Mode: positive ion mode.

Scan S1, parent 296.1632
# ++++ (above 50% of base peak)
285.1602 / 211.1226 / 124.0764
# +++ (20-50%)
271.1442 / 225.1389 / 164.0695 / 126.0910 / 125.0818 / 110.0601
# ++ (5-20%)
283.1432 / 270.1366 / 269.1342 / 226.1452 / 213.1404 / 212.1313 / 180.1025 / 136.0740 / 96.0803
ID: Fragments with one fitting formula: 110.0601 C6H8NO+, 96.0803 C6H10N+. Eluted at 249 s.

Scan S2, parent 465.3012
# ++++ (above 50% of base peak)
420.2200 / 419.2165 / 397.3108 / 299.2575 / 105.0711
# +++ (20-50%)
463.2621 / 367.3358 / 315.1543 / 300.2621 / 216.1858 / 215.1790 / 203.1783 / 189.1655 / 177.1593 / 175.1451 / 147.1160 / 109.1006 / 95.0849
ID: Best ion formula, uncertain: C30H41O4+. This scan alone may not settle the call. Eluted at 363 s.

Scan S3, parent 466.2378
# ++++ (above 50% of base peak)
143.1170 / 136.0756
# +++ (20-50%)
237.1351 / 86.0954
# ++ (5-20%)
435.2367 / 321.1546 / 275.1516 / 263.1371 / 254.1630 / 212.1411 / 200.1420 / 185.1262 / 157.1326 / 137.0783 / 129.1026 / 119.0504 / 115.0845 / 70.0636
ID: Fragments with one fitting formula: 136.0756 C8H10NO+, 129.1026 C6H13N2O+. Eluted at 189 s.

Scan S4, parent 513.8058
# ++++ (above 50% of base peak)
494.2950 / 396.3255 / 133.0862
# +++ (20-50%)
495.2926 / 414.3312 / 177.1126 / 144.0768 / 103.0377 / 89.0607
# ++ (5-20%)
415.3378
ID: Fragments with one fitting formula: 144.0768 C5H10N3O2+, 133.0862 C6H13O3+. Eluted at 237 s.

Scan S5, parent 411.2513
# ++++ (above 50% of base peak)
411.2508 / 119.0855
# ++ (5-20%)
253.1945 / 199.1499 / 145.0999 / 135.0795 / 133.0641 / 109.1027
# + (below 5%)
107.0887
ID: Best ion formula, uncertain: C24H36NaO4+. This scan alone may not settle the call. Eluted at 342 s.
Peak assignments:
119.0855 C9H11+
133.0641 C9H9O+
253.1945 C19H25+ (loss of C5H11NaO4)
411.2508 precursor

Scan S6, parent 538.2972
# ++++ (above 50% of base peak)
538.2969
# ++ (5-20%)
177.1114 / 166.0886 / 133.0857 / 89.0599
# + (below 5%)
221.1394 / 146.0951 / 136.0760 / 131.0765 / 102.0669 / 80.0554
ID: Fragments with one fitting formula: 136.0760 C8H10NO+, 133.0857 C6H13O3+, 89.0599 C4H9O2+. Eluted at 240 s.

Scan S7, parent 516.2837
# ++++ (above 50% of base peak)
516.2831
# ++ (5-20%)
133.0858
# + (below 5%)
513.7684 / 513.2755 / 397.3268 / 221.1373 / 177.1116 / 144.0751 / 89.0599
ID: Fragments with one fitting formula: 133.0858 C6H13O3+, 89.0599 C4H9O2+. Eluted at 237 s.

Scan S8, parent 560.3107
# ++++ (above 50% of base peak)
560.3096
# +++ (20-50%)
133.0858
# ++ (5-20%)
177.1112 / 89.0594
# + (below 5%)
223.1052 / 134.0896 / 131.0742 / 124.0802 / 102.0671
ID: Fragments with one fitting formula: 133.0858 C6H13O3+, 89.0594 C4H9O2+. Eluted at 243 s.

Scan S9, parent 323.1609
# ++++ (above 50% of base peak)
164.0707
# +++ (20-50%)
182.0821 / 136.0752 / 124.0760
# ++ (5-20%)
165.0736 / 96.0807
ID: Best ion formula, uncertain: C16H23N2O5+. Eluted at 190 s.
Peak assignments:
96.0807 C6H10N+
124.0760 C7H10NO+ (loss of C9H13NO4)
136.0752 C8H10NO+ (loss of C8H13NO4)
164.0707 C9H10NO2+ (loss of C7H13NO3)
182.0821 C9H12NO3+ (loss of C7H11NO2)

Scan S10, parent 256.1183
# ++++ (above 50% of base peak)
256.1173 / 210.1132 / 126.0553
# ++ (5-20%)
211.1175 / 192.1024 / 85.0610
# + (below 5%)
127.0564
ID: Best ion formula, uncertain: C12H18NO5+. Eluted at 36 s.
Peak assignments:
126.0553 C6H8NO2+ (loss of C6H10O3)
192.1024 C11H14NO2+ (loss of CH2O2 + H2O)
210.1132 C11H16NO3+ (loss of CH2O2)
256.1173 precursor

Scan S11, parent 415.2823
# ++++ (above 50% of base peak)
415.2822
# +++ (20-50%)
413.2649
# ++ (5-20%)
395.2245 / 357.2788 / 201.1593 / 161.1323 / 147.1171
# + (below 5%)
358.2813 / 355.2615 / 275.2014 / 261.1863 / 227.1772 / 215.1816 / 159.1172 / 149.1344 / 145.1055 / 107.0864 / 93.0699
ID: Composition C24H40NaO4+; not identified further. Eluted at 357 s.

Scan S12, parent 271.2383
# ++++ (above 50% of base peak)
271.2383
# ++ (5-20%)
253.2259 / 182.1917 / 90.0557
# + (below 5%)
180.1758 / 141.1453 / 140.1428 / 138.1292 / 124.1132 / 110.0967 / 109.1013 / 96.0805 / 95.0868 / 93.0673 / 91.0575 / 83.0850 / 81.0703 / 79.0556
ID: Best ion formula, uncertain: C15H31N2O2+. This scan alone may not settle the call. Eluted at 297 s.

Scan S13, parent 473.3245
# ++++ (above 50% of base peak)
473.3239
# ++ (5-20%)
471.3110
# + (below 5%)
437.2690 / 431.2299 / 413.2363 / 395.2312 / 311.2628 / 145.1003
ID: Best ion formula, uncertain: C27H46NaO5+. This scan alone may not settle the call. Eluted at 362 s.

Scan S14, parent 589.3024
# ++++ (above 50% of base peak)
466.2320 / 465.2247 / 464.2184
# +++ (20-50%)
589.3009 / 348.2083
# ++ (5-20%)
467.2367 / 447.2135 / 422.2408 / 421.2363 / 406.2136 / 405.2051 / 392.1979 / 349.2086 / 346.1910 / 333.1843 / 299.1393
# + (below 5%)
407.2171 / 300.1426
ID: C33H41N4O6+; most likely C33H40N4O6 as [M+H]+. No structure assigned. Eluted at 276 s.
Peak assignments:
299.1393 C17H19N2O3+
333.1843 C23H25O2+
346.1910 C22H24N3O+
349.2086 C14H29N4O6+
392.1979 C23H26N3O3+ (loss of C10H15NO3)
405.2051 C26H29O4+ (loss of C7H12N4O2)
406.2136 C24H28N3O3+ (loss of C9H13NO3)
421.2363 C27H33O4+ (loss of C6H8N4O2)
464.2184 C26H30N3O5+ (loss of C7H11NO)
465.2247 C26H31N3O5+•
466.2320 C26H32N3O5+ (loss of C7H9NO)
589.3009 precursor
Possible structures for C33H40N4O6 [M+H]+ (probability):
CC=C1C(=CC2=NC(=Cc3[nH]c(CC4NC(=O)C(CC)=C4C)c(C)c3CCC(=O)O)C(CCC(=O)O)=C2C)NC(=O)C1C (in silico), p=0.13
something else, p=0.87

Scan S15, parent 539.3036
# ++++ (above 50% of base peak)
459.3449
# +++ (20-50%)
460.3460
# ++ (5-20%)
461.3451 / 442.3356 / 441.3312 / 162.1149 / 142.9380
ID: Best ion formula, uncertain: C27H48NaO7S+. Another ion of the same compound would help confirm this. Eluted at 330 s.
Peak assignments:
459.3449 C27H48NaO4+ (loss of SO3)

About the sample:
Organism or sample type: Homo sapiens
Instrument: maXis
Study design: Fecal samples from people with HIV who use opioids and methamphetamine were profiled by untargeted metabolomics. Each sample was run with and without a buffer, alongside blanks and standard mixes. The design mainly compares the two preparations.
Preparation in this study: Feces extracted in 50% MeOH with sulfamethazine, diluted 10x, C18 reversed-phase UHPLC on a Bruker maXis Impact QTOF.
Extract: 50% methanol
Treatment: with buffer
Clinical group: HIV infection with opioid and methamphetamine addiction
Material: feces
Method: C18 RP-UHPLC, Bruker maXis Impact
Title: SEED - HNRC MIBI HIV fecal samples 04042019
